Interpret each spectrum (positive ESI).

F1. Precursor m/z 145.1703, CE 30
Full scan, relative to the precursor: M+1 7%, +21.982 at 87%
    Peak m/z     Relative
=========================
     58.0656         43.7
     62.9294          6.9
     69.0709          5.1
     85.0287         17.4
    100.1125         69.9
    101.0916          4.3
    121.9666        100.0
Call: Ion formula probably C8H21N2+. This scan alone may not settle the call. Some main peaks are unassigned, so the spectrum may be mixed. RT 8.5 min.

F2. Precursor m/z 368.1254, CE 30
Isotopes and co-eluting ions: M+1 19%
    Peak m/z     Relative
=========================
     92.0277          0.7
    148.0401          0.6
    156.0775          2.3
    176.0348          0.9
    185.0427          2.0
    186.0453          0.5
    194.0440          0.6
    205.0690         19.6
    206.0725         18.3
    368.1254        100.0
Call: Precursor loses C6H10O5 to 206.0725. By mass alone: 156.0775 C6H10N3O2+. Formula: undetermined. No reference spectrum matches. RT 8.5 min.

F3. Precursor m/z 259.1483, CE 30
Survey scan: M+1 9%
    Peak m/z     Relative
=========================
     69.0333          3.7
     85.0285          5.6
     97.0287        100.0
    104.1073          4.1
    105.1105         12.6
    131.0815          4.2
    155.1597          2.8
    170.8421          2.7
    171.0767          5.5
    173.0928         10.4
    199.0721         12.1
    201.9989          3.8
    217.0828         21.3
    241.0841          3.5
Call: By mass alone: 97.0287 C5H5O2+, 85.0285 C4H5O2+. Candidate ion formulas, none certain: C12H23N2O2S+ 0.41. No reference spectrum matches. RT 8.5 min.

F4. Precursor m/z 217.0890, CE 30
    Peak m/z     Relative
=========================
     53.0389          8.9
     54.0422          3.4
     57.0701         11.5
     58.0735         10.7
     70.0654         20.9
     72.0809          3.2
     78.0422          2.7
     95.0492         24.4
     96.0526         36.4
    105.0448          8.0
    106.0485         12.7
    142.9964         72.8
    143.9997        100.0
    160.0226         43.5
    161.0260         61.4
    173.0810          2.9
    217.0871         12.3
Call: Probably not a sample metabolite as such: magnesium adduct ion, MgC4H16N3O4Na+. RT 8.5 min.

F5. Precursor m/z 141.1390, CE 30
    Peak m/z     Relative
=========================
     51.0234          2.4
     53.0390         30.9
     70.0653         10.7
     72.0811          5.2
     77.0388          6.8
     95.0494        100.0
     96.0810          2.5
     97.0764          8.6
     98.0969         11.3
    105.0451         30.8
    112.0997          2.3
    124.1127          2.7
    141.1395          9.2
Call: Ion C8H17N2+, likely [M+H]+ of C8H16N2; structure open. Some main peaks are unassigned, so the spectrum may be mixed. The spectrum may be mixed. RT 8.6 min.

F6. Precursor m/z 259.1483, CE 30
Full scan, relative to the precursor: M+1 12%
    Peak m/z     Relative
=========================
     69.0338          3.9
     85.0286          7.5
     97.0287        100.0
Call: By mass alone: 97.0287 C5H5O2+, 85.0286 C4H5O2+. Formula: undetermined. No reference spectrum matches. RT 8.6 min.

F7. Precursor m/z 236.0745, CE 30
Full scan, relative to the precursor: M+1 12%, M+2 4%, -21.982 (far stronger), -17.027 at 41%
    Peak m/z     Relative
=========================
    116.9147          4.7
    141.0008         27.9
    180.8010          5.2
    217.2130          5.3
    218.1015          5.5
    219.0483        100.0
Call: Ion formula probably C12H14NO2S+. RT 8.6 min.
Peaks:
141.0008 = C6H5O2S+
219.0483 = C12H11O2S+

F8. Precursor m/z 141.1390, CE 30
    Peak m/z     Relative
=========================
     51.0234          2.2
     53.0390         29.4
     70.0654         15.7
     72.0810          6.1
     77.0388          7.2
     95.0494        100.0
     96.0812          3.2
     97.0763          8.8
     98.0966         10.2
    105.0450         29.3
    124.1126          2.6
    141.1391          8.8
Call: Ion C8H17N2+, likely [M+H]+ of C8H16N2; structure open. Some main peaks are unassigned, so the spectrum may be mixed. The spectrum may be mixed. RT 8.6 min.

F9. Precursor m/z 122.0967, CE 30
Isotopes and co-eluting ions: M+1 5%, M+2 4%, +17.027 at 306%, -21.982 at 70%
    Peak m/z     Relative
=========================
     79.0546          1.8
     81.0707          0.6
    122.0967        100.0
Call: Ion formula C8H12N+; adduct and structure open. This scan alone may not settle the call. RT 8.6 min.
Peaks:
79.0546 = C6H7+
81.0707 = C6H9+
122.0967 = C8H12N+ (precursor)

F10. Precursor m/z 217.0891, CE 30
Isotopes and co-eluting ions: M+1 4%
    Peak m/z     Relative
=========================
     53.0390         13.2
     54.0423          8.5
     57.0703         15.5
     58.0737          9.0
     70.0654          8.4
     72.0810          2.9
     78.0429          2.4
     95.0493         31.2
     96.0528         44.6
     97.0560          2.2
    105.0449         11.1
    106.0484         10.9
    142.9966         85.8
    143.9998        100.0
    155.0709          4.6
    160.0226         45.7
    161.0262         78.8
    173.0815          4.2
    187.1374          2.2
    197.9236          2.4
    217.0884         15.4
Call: Probably not a sample metabolite as such: magnesium adduct ion, MgC4H16N3O4Na+. RT 8.6 min.

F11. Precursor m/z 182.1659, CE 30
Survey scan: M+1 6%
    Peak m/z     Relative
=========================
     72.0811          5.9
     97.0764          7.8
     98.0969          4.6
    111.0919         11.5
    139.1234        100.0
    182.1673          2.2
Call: Ion C10H20N3+, likely [M+H]+ of C10H19N3; structure open. RT 8.7 min.
Peaks:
72.0811 = C4H10N+
97.0764 = C5H9N2+
98.0969 = C6H12N+
111.0919 = C6H11N2+
139.1234 = C8H15N2+
182.1673 = C10H20N3+ (precursor)

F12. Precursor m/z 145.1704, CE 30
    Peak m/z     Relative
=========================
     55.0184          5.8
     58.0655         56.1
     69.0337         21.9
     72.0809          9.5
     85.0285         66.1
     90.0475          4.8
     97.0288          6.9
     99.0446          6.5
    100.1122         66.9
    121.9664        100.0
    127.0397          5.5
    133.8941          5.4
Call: Ion C8H21N2+, likely [M+H]+ of C8H20N2; structure open. Some main peaks are unassigned, so the spectrum may be mixed. The spectrum may be mixed. RT 8.7 min.

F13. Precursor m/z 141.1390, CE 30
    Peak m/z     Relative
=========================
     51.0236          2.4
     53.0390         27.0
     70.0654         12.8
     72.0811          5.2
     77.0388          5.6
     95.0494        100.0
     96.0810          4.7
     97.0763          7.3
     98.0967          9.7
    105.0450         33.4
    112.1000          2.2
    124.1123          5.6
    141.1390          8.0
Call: Ion C8H17N2+, likely [M+H]+ of C8H16N2; structure open. Some main peaks are unassigned, so the spectrum may be mixed. The spectrum may be mixed. RT 8.7 min.

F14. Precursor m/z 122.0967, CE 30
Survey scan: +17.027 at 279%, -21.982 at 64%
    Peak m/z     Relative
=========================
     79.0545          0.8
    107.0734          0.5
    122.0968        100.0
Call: Ion C8H12N+, likely [M+H]+ of C8H11N; structure open. This scan alone may not settle the call. RT 8.7 min.
Peaks:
79.0545 = C6H7+
107.0734 = C7H9N+•
122.0968 = C8H12N+ (precursor)
Ranked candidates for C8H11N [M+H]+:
2,4,6-Trimethylpyridine, Cc1cc(C)nc(C)c1 (0.29)
3,5-Xylidine, Cc1cc(C)cc(N)c1 (0.13)
2,4-Dimethylaniline, Cc1ccc(N)c(C)c1 (0.07)
2,5-Xylidine, Cc1ccc(C)c(N)c1 (0.06)
none of these (0.45)

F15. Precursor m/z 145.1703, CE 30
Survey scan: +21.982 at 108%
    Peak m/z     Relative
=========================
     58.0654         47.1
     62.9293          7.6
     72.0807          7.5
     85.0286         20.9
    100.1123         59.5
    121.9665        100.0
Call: Ion C8H21N2+, likely [M+H]+ of C8H20N2; structure open. Some main peaks are unassigned, so the spectrum may be mixed. RT 8.7 min.

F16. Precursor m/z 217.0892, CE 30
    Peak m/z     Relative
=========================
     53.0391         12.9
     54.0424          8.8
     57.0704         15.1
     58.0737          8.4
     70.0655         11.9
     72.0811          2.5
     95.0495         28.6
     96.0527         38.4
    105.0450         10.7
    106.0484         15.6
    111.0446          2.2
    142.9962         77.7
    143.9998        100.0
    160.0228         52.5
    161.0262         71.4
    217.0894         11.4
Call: Probably not a sample metabolite as such: magnesium adduct ion, MgC4H16N3O4Na+. RT 8.7 min.

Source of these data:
Organism or sample type: Homo sapiens
Acquired on: Thermo Q Exactive Plus Orbitrap
Sample metadata: method: HILIC, positive mode; time: time point 5; material: jejunum lumen supernatant; factor: Time point 5
Data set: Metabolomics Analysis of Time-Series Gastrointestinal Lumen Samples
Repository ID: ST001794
